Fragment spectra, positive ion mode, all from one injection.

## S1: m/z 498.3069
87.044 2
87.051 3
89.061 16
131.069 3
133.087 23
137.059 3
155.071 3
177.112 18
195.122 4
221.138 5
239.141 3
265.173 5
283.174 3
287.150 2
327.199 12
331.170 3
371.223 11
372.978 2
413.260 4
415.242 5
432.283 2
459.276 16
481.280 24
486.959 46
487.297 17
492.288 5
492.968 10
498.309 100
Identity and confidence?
Losses from the precursor: NH3 to 481.280. By mass alone: 133.087 C6H13O3+. Possible markers: 133.087 (polyethylene glycol unit). No confident formula. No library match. It comes off at 0.3 min.

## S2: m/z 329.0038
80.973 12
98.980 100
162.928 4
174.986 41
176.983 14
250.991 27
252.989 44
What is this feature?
Reads as inorganic or metal-containing ion. It comes off at 0.2 min.

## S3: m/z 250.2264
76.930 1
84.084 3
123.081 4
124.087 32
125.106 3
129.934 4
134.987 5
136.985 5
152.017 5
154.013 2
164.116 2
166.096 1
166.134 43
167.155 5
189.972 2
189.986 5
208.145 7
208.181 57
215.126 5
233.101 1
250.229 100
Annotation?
Likely formula C15H27N3 ([M+H]+, ion C15H28N3+). A better scan would help confirm this. It comes off at 0.3 min.
Peaks:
250.229: C15H28N3+ (precursor)
208.181: C12H22N3+
167.155: C10H19N2+
166.134: C9H16N3+
125.106: C7H13N2+
124.087: C6H10N3+

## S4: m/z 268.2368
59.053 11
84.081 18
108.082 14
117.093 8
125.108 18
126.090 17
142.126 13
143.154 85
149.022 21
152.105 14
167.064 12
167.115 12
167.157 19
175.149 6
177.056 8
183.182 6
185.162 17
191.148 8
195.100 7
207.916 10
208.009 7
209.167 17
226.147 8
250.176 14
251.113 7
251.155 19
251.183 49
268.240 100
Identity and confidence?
By mass alone: 143.154 C8H19N2+, 125.108 C7H13N2+. No confident formula. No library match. It comes off at 0.1 min.

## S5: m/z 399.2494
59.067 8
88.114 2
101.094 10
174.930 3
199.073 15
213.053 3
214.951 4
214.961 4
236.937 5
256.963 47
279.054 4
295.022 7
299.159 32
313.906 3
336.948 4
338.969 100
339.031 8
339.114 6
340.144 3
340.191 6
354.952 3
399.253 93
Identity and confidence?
Best ion formula, uncertain: C18H40O7P+. It comes off at 0.2 min.

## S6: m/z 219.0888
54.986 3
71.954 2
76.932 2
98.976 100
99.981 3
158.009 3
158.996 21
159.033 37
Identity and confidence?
Reads as metal adduct ion. It comes off at 0.1 min.

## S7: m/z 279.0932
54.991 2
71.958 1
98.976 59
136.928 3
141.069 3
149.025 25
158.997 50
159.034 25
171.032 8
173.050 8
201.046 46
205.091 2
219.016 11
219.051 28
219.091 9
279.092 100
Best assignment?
Ion formula C18H16OP+; adduct and structure open. Some main peaks are unassigned, so the spectrum may be mixed. It comes off at 0.1 min.

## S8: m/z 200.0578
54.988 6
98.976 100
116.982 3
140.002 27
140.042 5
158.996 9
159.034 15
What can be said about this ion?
Reads as calcium adduct ion (CaC7H14NO3+). It comes off at 0.3 min.

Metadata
Source: Homo sapiens
Sample metadata: treatment: vehicle control (untreated); material: white adipose tissue; method: positive ion mode
Study: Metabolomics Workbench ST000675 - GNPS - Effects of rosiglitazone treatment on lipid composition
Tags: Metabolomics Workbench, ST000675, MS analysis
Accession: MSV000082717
